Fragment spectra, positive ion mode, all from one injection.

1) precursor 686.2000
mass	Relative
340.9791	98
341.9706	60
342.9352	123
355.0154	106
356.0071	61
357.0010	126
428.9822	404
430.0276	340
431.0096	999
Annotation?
Reads as siloxane background ion. A better scan would help confirm this. Estimated probability 0.93. Observed at 1291 s.

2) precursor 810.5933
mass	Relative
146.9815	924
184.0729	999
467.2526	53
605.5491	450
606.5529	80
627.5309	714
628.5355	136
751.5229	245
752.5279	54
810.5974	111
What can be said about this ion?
Mass differences fit C3H9N to 751.5229. Composition C44H86NNaO8P+; not identified further. A better scan would help confirm this. Estimated probability 0.93. Observed at 1304 s.

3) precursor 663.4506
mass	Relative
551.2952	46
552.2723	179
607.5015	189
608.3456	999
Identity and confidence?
Composition C42H64O4P+; not identified further. A better scan would help confirm this. Much of the strong signal is not assigned to this ion. Observed at 1254 s.

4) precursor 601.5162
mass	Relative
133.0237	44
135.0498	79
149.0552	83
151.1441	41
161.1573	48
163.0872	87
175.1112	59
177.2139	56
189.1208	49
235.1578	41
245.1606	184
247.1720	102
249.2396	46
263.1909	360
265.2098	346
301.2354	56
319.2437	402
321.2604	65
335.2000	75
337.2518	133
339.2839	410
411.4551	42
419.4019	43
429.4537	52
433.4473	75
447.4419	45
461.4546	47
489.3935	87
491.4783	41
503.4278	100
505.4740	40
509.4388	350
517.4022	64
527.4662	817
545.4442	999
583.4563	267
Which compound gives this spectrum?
Best ion formula, uncertain: C39H69O4+. A better scan would help confirm this. Much of the strong signal is not assigned to this ion. Observed at 1335 s.

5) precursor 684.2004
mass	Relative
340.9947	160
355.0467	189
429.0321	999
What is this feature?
Reads as siloxane background ion. A better scan would help confirm this. Estimated probability 0.93. Observed at 1290 s.

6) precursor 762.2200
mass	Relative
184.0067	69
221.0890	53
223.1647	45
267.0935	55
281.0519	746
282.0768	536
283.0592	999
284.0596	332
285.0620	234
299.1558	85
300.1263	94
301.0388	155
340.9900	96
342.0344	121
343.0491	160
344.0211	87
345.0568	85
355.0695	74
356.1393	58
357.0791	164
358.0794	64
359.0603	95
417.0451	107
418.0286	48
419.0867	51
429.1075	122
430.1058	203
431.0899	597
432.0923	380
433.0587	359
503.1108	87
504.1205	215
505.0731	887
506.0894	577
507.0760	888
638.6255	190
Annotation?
Fragments: 507.0760 C22H19O14+, 433.0587 C16H17O14+, 432.0923 C20H18NO10+, 357.0791 C15H17O10+, 343.0491 C10H15O13+, 283.0592 C16H11O5+. Best ion formula, uncertain: C35H40NO18+. Estimated probability 0.52. Observed at 1348 s.

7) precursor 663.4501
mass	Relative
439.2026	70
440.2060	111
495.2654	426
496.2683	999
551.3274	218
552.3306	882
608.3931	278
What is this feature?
Peaks explained: 551.3274 C34H48O4P+, 495.2654 C30H40O4P+, 439.2026 C26H32O4P+. Likely Tris(2,4-di-tert-butylphenyl)phosphate, CC(C)(C)c1ccc(OP(=O)(Oc2ccc(C(C)(C)C)cc2C(C)(C)C)Oc2ccc(C(C)(C)C)cc2C(C)(C)C)c(C(C)(C)C)c1 (C42H63O4P, [M+H]+). Much of the strong signal is not assigned to this ion. Observed at 1245 s.

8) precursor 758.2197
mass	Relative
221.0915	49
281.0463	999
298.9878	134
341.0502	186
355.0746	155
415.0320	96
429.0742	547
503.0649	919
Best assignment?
Reads as siloxane background ion. A better scan would help confirm this. Estimated probability 0.93. Observed at 1346 s.

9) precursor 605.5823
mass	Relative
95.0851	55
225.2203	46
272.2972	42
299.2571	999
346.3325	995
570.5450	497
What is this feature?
Mass differences fit H2O + NH3 to 570.5450. Fragments with one fitting formula: 95.0851 C7H11+. Formula: undetermined. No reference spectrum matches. Observed at 1346 s.

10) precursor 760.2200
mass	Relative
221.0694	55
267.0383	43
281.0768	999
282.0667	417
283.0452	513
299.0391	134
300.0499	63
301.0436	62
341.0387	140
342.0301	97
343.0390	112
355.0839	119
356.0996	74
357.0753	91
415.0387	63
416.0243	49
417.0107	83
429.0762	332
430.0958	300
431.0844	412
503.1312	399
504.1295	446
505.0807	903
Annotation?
Reads as siloxane background ion. A better scan would help confirm this. Estimated probability 0.93. Observed at 1346 s.

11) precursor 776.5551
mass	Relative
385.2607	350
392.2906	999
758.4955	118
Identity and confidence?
Best ion formula, uncertain: C45H79NO7P+. Likely class: Glycerophospholipids. Estimated probability 0.82. Observed at 1278 s.

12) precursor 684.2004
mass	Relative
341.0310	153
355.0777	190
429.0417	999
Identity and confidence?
Reads as siloxane background ion. A better scan would help confirm this. Estimated probability 0.93. Observed at 1280 s.

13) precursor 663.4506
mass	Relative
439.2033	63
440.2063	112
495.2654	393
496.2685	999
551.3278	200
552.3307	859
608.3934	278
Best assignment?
Assigned ions: 551.3278 C34H48O4P+, 495.2654 C30H40O4P+. Likely Tris(2,4-di-tert-butylphenyl)phosphate, CC(C)(C)c1ccc(OP(=O)(Oc2ccc(C(C)(C)C)cc2C(C)(C)C)Oc2ccc(C(C)(C)C)cc2C(C)(C)C)c(C(C)(C)C)c1 (C42H63O4P, [M+H]+). Much of the strong signal is not assigned to this ion. Observed at 1254 s.

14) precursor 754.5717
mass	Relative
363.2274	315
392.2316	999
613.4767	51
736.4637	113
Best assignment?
Composition C43H81NO7P+; not identified further. A better scan would help confirm this. Estimated probability 0.97. Observed at 1331 s.

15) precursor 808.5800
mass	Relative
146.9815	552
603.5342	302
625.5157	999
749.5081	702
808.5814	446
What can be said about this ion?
Mass differences fit C3H9N to 749.5081. Main product ions: 749.5081 C41H75NaO8P+, 146.9815 C2H5NaO4P+. Best ion formula, uncertain: C44H84NNaO8P+. Likely class: Glycerophospholipids. Estimated probability 0.64. Observed at 1234 s.

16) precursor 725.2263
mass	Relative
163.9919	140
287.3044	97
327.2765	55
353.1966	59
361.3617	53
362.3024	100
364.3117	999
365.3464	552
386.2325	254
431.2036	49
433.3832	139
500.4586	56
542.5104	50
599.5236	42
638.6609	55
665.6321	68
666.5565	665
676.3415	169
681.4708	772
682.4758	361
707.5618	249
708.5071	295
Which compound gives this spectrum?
Best ion formula, uncertain: C33H41O18+. A better scan would help confirm this. Much of the strong signal is not assigned to this ion. Observed at 1282 s.

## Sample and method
Source: Homo sapiens
Acquired on: LTQ Velos ETD
Clinical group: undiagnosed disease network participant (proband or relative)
Material: blood plasma
Method: LC-MS/MS lipidomics, positive mode
Project: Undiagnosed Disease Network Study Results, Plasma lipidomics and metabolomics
